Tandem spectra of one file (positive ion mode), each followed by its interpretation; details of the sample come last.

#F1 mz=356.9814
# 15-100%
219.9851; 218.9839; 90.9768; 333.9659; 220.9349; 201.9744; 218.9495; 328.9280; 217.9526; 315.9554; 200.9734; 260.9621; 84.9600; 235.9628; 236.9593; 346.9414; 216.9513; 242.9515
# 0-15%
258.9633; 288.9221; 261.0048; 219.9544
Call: Likely inorganic or metal-containing ion. tR 35 s.

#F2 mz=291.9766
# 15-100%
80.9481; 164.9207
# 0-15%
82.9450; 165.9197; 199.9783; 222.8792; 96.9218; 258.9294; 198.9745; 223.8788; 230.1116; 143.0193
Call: Likely inorganic or metal-containing ion. tR 38 s.

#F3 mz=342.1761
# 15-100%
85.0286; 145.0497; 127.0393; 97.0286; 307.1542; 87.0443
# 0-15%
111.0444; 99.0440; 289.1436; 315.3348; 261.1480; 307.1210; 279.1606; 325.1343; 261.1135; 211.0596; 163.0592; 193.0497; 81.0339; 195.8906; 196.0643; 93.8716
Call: C13H28NO9+; most likely C13H24O9 as [M+NH4]+. No structure assigned. tR 52 s.
Annotated peaks: 81.0339: C5H5O+ | 85.0286: C4H5O2+ | 87.0443: C4H7O2+ | 97.0286: C5H5O2+ | 99.0440: C5H7O2+ | 111.0444: C6H7O2+ | 127.0393: C6H7O3+ | 145.0497: C6H9O4+ | 211.0596: C10H11O5+

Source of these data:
Source given for the study: Ocean Environmental Samples
Acquired on: Q Exactive
This injection: method: Q Exactive
Data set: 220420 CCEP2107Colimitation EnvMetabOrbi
Keywords: Ocean
